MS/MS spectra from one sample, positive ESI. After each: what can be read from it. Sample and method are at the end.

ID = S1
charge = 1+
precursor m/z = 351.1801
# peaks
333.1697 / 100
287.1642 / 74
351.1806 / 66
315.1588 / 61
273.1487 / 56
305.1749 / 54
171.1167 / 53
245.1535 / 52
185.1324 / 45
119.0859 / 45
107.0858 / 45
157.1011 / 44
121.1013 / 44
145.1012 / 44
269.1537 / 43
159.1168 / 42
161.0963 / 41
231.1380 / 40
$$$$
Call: Ion C19H27O6+, likely [M+H]+ of C19H26O6; structure open. Observed at 7.5 min.
Peak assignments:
107.0858: C8H11+
119.0859: C9H11+
171.1167: C13H15+
185.1324: C14H17+
231.1380: C15H19O2+
245.1535: C16H21O2+
269.1537: C18H21O2+ (CH6O4 lost)
273.1487: C17H21O3+ (C2H6O3 lost)
287.1642: C18H23O3+ (CH2O2 + H2O lost)
305.1749: C18H25O4+ (CH2O2 lost)
333.1697: C19H25O5+ (H2O lost)
351.1806: C19H27O6+ precursor

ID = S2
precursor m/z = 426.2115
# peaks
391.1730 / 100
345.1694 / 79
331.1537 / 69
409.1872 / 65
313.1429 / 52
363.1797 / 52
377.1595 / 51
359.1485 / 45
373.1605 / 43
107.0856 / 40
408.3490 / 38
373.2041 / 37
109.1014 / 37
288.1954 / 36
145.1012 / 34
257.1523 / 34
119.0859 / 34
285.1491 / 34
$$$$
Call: Ion formula C21H32NO8+; adduct and structure open. Observed at 7.5 min.
Peak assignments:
107.0856: C8H11+
109.1014: C8H13+
119.0859: C9H11+
285.1491: C18H21O3+
331.1537: C19H23O5+ (C2H9NO3 lost)
345.1694: C20H25O5+ (CH7NO3 lost)
377.1595: C20H25O7+ (CH7NO lost)
409.1872: C21H29O8+ (NH3 lost)

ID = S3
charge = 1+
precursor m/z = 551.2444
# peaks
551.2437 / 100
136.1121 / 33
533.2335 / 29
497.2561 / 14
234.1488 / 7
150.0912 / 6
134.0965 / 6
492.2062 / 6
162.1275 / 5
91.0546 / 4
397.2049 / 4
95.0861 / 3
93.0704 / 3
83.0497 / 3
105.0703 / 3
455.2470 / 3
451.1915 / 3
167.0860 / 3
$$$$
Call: Small ions: 136.1121 C9H14N+, 134.0965 C9H12N+, 105.0703 C8H9+, 95.0861 C7H11+, 93.0704 C7H9+, 91.0546 C7H7+, 83.0497 C5H7O+. Observed at 7.6 min.

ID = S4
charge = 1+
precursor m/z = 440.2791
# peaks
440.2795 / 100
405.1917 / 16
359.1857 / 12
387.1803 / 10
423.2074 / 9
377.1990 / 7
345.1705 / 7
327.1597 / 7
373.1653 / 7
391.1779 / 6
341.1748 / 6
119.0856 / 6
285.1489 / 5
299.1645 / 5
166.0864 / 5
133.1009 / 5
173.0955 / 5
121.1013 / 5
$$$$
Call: Small ions: 119.0856 C9H11+. Observed at 7.6 min.

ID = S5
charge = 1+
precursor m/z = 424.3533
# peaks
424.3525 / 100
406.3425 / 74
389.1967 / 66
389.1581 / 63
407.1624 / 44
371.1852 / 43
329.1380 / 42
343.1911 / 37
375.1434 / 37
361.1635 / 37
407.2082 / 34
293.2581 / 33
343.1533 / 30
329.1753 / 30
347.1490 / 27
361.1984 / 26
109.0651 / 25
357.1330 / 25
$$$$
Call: Ion formula C24H46N3O3+; adduct and structure open. This scan alone may not settle the call. Some main peaks are unassigned, so the spectrum may be mixed. Observed at 7.6 min.

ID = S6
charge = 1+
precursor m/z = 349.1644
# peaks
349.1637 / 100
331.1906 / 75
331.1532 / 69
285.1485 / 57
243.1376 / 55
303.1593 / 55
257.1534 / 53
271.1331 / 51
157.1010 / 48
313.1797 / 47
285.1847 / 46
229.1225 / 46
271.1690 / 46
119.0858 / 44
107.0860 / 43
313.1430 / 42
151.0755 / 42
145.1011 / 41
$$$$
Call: Ion formula C19H25O6+; adduct and structure open. Observed at 7.6 min.
Peak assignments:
107.0860: C8H11+
119.0858: C9H11+
151.0755: C9H11O2+
229.1225: C15H17O2+
243.1376: C16H19O2+
257.1534: C17H21O2+ (C2H4O4 lost)
271.1331: C17H19O3+ (C2H6O3 lost)
271.1690: C18H23O2+ (CH2O4 lost)
285.1485: C18H21O3+ (CH2O2 + H2O lost)
303.1593: C18H23O4+ (CH2O2 lost)
349.1637: C19H25O6+ precursor

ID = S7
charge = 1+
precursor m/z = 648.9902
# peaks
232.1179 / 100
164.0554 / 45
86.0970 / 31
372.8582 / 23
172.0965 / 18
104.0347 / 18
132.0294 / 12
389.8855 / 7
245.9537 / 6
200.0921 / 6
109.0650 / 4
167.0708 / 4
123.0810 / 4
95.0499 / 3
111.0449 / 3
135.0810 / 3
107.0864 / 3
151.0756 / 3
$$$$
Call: Small ions: 104.0347 C3H6NO3+, 86.0970 C5H12N+. Often a marker: 86.0970 (leucine or isoleucine immonium); isomers are possible. Observed at 7.6 min.

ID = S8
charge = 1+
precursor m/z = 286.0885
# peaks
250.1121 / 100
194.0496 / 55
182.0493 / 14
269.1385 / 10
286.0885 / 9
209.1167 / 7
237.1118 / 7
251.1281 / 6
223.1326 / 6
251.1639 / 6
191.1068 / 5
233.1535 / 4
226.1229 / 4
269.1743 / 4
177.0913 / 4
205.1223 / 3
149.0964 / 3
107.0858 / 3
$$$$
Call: Best ion formula, uncertain: C11H17ClN5S+. Observed at 7.7 min.
Peak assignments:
194.0496: C7H8N5S+ (C4H9Cl lost)
250.1121: C11H16N5S+ (HCl lost)
286.0885: C11H17ClN5S+ precursor

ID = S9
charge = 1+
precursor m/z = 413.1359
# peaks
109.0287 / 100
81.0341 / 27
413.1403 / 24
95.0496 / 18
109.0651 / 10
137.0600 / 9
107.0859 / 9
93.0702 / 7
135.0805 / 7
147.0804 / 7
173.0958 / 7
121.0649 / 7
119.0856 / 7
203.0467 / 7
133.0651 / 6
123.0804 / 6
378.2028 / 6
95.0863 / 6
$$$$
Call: Candidate ion formulas, none certain: C19H26O8P+, score 0.77; C24H22NaO5+, score 0.19. If right, neutral C19H25O8P, [M+H]+. Under C19H26O8P+: fragment formulas: 203.0467 C8H12O4P+, 147.0804 C10H11O+, 137.0600 C8H9O2+, 135.0805 C9H11O+, 133.0651 C9H9O+, 123.0804 C8H11O+, 121.0649 C8H9O+, 119.0856 C9H11+, 109.0651 C7H9O+, 109.0287 C6H5O2+, 107.0859 C8H11+, 95.0863 C7H11+, 95.0496 C6H7O+, 93.0702 C7H9+, 81.0341 C5H5O+. Observed at 7.7 min.

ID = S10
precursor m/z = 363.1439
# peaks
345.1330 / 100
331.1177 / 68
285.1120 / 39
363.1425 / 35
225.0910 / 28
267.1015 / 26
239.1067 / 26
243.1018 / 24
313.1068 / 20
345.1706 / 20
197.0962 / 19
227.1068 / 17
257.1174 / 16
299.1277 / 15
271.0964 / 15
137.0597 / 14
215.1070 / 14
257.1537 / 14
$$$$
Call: Ion C19H23O7+, likely [M+H]+ of C19H22O7; structure open. Observed at 7.8 min.
Peak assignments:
137.0597: C8H9O2+
197.0962: C14H13O+
215.1070: C14H15O2+
225.0910: C15H13O2+
227.1068: C15H15O2+
239.1067: C16H15O2+
243.1018: C15H15O3+
257.1174: C16H17O3+
257.1537: C17H21O2+
267.1015: C17H15O3+ (C2H8O4 lost)
271.0964: C16H15O4+ (C3H8O3 lost)
285.1120: C17H17O4+ (C2H6O3 lost)
299.1277: C18H19O4+ (CH2O2 + H2O lost)
313.1068: C18H17O5+ (CH6O2 lost)
331.1177: C18H19O6+ (CH4O lost)
363.1425: C19H23O7+ precursor

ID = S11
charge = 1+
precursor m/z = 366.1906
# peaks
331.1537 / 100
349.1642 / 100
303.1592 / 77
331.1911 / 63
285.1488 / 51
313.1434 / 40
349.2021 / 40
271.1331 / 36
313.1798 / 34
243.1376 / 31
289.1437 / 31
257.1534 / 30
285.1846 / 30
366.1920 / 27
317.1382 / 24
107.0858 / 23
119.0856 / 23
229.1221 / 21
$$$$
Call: Ion C19H28NO6+, likely [M+NH4]+ of C19H24O6; structure open. Observed at 7.8 min.
Peak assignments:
107.0858: C8H11+
119.0856: C9H11+
229.1221: C15H17O2+
257.1534: C17H21O2+
271.1331: C17H19O3+ (C2H9NO3 lost)
285.1488: C18H21O3+ (CH7NO3 lost)
289.1437: C17H21O4+ (C2H7NO2 lost)
303.1592: C18H23O4+ (CH5NO2 lost)
313.1434: C19H21O4+ (2 H2O + NH3 lost)
317.1382: C18H21O5+ (CH7NO lost)
366.1920: C19H28NO6+ precursor

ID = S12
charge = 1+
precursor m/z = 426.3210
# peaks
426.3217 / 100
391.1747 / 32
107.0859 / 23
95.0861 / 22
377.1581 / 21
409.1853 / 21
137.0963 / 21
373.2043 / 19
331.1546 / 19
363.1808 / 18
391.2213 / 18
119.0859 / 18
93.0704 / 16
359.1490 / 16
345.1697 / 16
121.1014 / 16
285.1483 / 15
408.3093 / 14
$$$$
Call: Best ion formula, uncertain: C24H44NO5+. Observed at 7.8 min.

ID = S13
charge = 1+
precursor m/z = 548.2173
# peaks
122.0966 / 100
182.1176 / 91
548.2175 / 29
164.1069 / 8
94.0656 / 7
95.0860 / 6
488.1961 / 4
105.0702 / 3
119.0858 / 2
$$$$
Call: Candidate ion formulas, none certain: C20H38NO16+, score 0.56; C24H40NO9P2+, score 0.26; C33H30N3O5+, score 0.13. Under C20H38NO16+: fragment formulas: 182.1176 C10H16NO2+, 164.1069 C10H14NO+, 95.0860 C7H11+. Observed at 7.8 min.

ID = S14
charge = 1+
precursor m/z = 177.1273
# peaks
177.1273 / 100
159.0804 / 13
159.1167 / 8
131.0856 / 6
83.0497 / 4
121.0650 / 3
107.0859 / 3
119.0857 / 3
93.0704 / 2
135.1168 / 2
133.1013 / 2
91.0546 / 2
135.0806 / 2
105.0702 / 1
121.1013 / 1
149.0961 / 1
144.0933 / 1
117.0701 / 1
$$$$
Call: Ion formula C12H17O+; adduct and structure open. Observed at 7.9 min.
Peak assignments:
83.0497: C5H7O+ (C7H10 lost)
91.0546: C7H7+ (C5H10O lost)
93.0704: C7H9+ (C5H8O lost)
105.0702: C8H9+ (C4H8O lost)
107.0859: C8H11+ (C4H6O lost)
117.0701: C9H9+ (C3H8O lost)
119.0857: C9H11+ (C3H6O lost)
121.0650: C8H9O+ (C4H8 lost)
131.0856: C10H11+ (C2H6O lost)
135.0806: C9H11O+ (C3H6 lost)
135.1168: C10H15+ (C2H2O lost)
144.0933: C11H12+•
149.0961: C10H13O+ (C2H4 lost)
177.1273: C12H17O+ precursor

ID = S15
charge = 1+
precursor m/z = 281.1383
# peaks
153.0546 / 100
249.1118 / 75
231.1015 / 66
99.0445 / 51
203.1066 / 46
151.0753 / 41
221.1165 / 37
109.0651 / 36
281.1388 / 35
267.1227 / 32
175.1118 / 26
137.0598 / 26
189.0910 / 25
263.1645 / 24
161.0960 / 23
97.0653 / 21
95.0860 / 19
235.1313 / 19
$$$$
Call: Ion C15H21O5+, likely [M+H]+ of C15H20O5; structure open. Observed at 7.9 min.
Peak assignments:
95.0860: C7H11+
97.0653: C6H9O+
99.0445: C5H7O2+
109.0651: C7H9O+
137.0598: C8H9O2+
151.0753: C9H11O2+
153.0546: C8H9O3+
175.1118: C12H15O+
189.0910: C12H13O2+ (C3H8O3 lost)
203.1066: C13H15O2+ (C2H6O3 lost)
231.1015: C14H15O3+ (CH6O2 lost)
249.1118: C14H17O4+ (CH4O lost)
267.1227: C14H19O5+ (CH2 lost)
281.1388: C15H21O5+ precursor

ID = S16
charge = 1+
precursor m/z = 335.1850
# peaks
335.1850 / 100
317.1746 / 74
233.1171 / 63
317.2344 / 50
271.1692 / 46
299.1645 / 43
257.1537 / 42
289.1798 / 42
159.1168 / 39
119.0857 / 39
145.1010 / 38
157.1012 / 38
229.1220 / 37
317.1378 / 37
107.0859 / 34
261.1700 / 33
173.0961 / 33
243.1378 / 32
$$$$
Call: Ion formula C19H27O5+; adduct and structure open. This scan alone may not settle the call. Observed at 7.9 min.
Peak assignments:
107.0859: C8H11+
119.0857: C9H11+
229.1220: C15H17O2+
233.1171: C14H17O3+
243.1378: C16H19O2+ (C3H8O3 lost)
257.1537: C17H21O2+ (C2H6O3 lost)
271.1692: C18H23O2+ (CH2O2 + H2O lost)
289.1798: C18H25O3+ (CH2O2 lost)
299.1645: C19H23O3+ (2 H2O lost)
317.1746: C19H25O4+ (H2O lost)
335.1850: C19H27O5+ precursor

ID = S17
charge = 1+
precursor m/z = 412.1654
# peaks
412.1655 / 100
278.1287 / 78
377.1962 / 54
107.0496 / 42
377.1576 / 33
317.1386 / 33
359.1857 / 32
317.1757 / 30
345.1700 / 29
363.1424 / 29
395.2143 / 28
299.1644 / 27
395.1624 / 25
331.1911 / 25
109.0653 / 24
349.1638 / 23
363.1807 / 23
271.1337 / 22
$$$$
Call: Ion formula C25H22N3O3+; adduct and structure open. This scan alone may not settle the call. Observed at 8.0 min.

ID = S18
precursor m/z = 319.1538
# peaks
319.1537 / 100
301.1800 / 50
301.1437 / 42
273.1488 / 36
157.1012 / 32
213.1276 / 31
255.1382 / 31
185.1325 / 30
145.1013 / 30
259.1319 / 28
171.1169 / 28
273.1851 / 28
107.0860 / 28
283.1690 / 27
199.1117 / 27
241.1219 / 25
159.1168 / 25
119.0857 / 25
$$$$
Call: Ion formula C18H23O5+; adduct and structure open. Observed at 8.0 min.
Peak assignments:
107.0860: C8H11+
119.0857: C9H11+
171.1169: C13H15+
185.1325: C14H17+
199.1117: C14H15O+
213.1276: C15H17O+
255.1382: C17H19O2+ (CH2O2 + H2O lost)
273.1488: C17H21O3+ (CH2O2 lost)
301.1437: C18H21O4+ (H2O lost)
319.1537: C18H23O5+ precursor

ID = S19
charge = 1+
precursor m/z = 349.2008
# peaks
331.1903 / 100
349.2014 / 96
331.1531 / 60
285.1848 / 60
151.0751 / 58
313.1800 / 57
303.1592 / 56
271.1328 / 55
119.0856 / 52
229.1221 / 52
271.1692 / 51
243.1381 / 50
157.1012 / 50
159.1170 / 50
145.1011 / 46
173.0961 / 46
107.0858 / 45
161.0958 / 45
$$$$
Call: Ion C20H29O5+, likely [M+H]+ of C20H28O5; structure open. Observed at 8.1 min.
Peak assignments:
107.0858: C8H11+
119.0856: C9H11+
151.0751: C9H11O2+
229.1221: C15H17O2+
243.1381: C16H19O2+
271.1328: C17H19O3+ (C3H10O2 lost)
271.1692: C18H23O2+ (C2H6O3 lost)
285.1848: C19H25O2+ (CH2O2 + H2O lost)
303.1592: C18H23O4+ (C2H6O lost)
313.1800: C20H25O3+ (2 H2O lost)
331.1903: C20H27O4+ (H2O lost)
349.2014: C20H29O5+ precursor

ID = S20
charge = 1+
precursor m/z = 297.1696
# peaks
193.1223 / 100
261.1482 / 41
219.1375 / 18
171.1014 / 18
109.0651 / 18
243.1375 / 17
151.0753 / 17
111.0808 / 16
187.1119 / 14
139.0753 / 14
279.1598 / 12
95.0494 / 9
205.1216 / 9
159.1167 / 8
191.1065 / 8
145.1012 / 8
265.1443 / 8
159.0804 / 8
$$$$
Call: Ion C16H25O5+, likely [M+H]+ of C16H24O5; structure open. Observed at 8.2 min.
Peak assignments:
95.0494: C6H7O+
109.0651: C7H9O+
111.0808: C7H11O+
139.0753: C8H11O2+
151.0753: C9H11O2+
159.0804: C11H11O+
171.1014: C9H15O3+
187.1119: C13H15O+
191.1065: C12H15O2+
193.1223: C12H17O2+
265.1443: C15H21O4+ (CH4O lost)
279.1598: C16H23O4+ (H2O lost)

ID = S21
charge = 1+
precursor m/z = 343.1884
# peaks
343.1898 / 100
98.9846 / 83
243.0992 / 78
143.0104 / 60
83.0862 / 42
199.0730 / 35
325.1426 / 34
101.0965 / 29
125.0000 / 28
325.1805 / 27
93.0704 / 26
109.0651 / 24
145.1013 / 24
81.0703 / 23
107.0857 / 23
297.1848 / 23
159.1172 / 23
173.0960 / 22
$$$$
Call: [M+H]+ of C14H31O7P; a weak lead is bis(2-butoxyethyl) 2-hydroxyethyl phosphate, CCCCOCCOP(=O)(OCCO)OCCOCCCC or something close to it. Observed at 8.2 min.
Peak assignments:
81.0703: C6H9+
83.0862: C6H11+
93.0704: C7H9+
98.9846: H4O4P+
101.0965: C6H13O+
107.0857: C8H11+
109.0651: C7H9O+
125.0000: C2H6O4P+
143.0104: C2H8O5P+
199.0730: C6H16O5P+
243.0992: C8H20O6P+
343.1898: C14H32O7P+ precursor
Structure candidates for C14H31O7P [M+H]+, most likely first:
bis(2-butoxyethyl) 2-hydroxyethyl phosphate, CCCCOCCOP(=O)(OCCO)OCCOCCCC (23%)
other (77%)

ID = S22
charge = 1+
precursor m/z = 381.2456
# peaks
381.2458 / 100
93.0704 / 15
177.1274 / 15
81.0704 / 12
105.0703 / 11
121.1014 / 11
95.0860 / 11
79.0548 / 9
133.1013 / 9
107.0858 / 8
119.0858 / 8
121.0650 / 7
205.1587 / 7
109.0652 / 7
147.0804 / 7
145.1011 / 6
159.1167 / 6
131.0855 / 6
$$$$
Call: Candidate ion formulas, none certain: C22H37O3S+, score 0.51. Under C22H37O3S+: assigned ions: 205.1587 C14H21O+, 177.1274 C12H17O+, 147.0804 C10H11O+, 131.0855 C10H11+, 121.0650 C8H9O+, 119.0858 C9H11+, 109.0652 C7H9O+, 107.0858 C8H11+, 105.0703 C8H9+, 95.0860 C7H11+, 93.0704 C7H9+, 81.0704 C6H9+, 79.0548 C6H7+. Observed at 8.2 min.

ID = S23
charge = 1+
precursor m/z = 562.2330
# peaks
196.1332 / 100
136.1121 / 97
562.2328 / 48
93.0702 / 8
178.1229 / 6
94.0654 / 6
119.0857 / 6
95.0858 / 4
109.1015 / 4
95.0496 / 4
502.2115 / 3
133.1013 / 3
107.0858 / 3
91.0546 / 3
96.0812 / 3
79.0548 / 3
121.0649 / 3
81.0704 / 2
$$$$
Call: Candidate ion formulas, none certain: C21H40NO16+, score 0.61; C34H32N3O5+, score 0.35. Under C21H40NO16+: fragments: 196.1332 C11H18NO2+, 178.1229 C11H16NO+, 136.1121 C9H14N+, 119.0857 C9H11+, 95.0858 C7H11+, 94.0654 C6H8N+, 93.0702 C7H9+. Observed at 8.2 min.

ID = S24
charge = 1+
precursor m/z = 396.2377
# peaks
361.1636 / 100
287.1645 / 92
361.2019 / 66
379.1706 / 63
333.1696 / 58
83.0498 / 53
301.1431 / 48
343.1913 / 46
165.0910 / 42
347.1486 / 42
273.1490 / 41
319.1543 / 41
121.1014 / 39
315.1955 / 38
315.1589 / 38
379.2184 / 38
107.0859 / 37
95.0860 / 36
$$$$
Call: Ion C21H34NO6+, likely [M+NH4]+ of C21H30O6; structure open. Observed at 8.3 min.
Peak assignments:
83.0498: C5H7O+
95.0860: C7H11+
107.0859: C8H11+
165.0910: C10H13O2+
287.1645: C18H23O3+
315.1589: C19H23O4+ (C2H11NO2 lost)
315.1955: C20H27O3+ (CH7NO3 lost)
319.1543: C18H23O5+ (C3H11NO lost)
333.1696: C19H25O5+ (C2H9NO lost)
343.1913: C21H27O4+ (2 H2O + NH3 lost)
361.2019: C21H29O5+ (H2O + NH3 lost)

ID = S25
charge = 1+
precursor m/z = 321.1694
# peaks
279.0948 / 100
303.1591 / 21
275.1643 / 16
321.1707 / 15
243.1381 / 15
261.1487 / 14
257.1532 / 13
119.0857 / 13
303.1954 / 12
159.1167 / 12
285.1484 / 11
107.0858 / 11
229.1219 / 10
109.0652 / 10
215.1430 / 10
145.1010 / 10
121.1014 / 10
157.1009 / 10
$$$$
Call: Ion C18H25O5+, likely [M+H]+ of C18H24O5; structure open. Observed at 8.3 min.

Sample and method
Source given for the study: environmental samples
Instrument: Q Exactive
Study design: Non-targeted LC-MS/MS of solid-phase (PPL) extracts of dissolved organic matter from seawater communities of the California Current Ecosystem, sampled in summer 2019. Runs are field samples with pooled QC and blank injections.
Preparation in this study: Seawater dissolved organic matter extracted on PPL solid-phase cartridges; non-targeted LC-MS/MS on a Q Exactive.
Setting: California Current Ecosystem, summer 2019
Extract: PPL solid-phase extraction
Material: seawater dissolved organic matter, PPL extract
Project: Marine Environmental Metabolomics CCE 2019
